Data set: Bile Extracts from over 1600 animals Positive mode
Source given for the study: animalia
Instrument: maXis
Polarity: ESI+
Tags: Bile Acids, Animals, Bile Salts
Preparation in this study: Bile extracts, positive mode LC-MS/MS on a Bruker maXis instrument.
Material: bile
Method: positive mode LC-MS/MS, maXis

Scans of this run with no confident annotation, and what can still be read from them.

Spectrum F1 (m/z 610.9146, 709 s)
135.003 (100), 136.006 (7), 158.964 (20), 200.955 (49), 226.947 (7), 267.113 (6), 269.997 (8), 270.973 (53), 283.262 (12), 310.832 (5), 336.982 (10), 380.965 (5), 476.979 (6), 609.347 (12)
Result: Likely inorganic or metal-containing ion. A better scan would help confirm this. Confidence 0.78.

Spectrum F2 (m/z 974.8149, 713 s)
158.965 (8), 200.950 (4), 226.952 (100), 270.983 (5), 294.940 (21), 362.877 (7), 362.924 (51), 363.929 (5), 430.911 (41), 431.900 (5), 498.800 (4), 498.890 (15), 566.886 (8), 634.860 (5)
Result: Reads as salt cluster ion (C14H14O28Na15+). Confidence 0.65.

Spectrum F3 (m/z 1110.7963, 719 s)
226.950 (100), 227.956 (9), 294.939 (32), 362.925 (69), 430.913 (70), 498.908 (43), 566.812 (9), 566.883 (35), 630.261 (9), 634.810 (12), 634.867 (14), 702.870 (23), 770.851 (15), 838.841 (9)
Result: Reads as salt cluster ion (C16H12O28F6Na15+). Confidence 0.65.

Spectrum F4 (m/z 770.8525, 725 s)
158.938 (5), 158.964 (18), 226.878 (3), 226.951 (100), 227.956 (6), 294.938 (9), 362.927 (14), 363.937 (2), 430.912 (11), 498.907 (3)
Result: Reads as salt cluster ion (C11H7O18F6Na10+). A better scan would help confirm this. Confidence 0.87.

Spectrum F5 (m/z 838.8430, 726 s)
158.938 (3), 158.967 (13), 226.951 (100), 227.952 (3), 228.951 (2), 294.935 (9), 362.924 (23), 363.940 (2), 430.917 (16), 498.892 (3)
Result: Reads as salt cluster ion (C12H8O20F6Na11+). Confidence 0.89.

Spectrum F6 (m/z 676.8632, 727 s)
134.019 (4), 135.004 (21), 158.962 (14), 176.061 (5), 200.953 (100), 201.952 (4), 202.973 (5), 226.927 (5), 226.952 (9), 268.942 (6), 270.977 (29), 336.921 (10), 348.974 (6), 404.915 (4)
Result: Likely inorganic or metal-containing ion. Confidence 0.80.

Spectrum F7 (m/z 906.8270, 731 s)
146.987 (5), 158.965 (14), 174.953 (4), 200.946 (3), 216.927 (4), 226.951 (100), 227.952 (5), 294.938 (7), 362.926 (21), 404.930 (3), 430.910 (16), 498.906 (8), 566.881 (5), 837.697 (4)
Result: Reads as salt cluster ion (C13H13O26Na14+). Confidence 0.90.

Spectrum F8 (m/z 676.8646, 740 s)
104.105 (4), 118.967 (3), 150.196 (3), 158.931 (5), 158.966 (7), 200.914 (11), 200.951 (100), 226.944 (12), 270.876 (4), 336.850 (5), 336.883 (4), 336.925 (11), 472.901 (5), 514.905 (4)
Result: Likely inorganic or metal-containing ion. A better scan would help confirm this. Confidence 0.78.
